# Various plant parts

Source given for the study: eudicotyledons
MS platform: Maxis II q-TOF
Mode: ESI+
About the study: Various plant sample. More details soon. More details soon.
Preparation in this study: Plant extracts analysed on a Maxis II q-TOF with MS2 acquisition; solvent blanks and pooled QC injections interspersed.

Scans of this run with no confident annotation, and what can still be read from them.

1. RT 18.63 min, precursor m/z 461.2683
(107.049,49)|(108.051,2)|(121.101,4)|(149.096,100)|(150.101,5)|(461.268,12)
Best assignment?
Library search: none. No formula scored well. By mass alone: 149.096 C10H13O+, 107.049 C7H7O+.

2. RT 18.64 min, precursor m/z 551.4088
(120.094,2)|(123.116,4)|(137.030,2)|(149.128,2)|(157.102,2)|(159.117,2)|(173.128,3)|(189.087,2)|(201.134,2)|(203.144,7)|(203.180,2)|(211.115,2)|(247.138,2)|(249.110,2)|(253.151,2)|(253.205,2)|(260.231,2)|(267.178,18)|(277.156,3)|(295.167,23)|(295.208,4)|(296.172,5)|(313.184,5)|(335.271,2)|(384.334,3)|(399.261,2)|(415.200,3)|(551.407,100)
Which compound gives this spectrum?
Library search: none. No formula scored well. By mass alone: 159.117 C12H15+, 157.102 C12H13+, 123.116 C9H15+.

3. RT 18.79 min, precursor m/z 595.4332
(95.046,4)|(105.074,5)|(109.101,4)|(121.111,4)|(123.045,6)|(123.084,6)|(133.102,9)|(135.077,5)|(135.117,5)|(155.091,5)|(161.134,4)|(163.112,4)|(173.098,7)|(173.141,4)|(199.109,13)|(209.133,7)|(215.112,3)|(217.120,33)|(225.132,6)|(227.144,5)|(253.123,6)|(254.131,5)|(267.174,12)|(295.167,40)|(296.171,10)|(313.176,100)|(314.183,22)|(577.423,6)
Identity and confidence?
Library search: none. No formula scored well. By mass alone: 135.117 C10H15+, 123.045 C7H7O2+.

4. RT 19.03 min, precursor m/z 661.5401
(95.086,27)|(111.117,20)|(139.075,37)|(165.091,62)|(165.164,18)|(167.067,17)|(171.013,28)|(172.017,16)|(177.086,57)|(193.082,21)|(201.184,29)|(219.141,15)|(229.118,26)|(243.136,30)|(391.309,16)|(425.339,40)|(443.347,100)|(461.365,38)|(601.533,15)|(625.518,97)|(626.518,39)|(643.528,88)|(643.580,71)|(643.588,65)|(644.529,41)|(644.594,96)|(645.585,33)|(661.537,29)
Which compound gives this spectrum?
Best ion formula, uncertain: C41H73O6+. Much of the strong signal is not assigned to this ion.

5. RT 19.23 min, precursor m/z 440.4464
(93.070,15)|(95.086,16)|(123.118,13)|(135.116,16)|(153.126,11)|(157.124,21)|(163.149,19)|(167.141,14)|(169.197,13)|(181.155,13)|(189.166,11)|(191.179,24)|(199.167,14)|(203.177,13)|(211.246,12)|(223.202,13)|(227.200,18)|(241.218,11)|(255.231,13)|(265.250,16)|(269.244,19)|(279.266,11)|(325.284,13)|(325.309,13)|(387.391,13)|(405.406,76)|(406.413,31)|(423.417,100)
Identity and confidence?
Probably FA 28:1, C28H54O2, as [M+NH4]+.
Peaks: 423.417 = C28H55O2+ (NH3 lost) | 405.406 = C28H53O+ (H2O + NH3 lost) | 325.309 = C21H41O2+ | 255.231 = C16H31O2+ | 227.200 = C14H27O2+ | 203.177 = C15H23+ | 191.179 = C14H23+ | 153.126 = C10H17O+ | 135.116 = C10H15+ | 93.070 = C7H9+
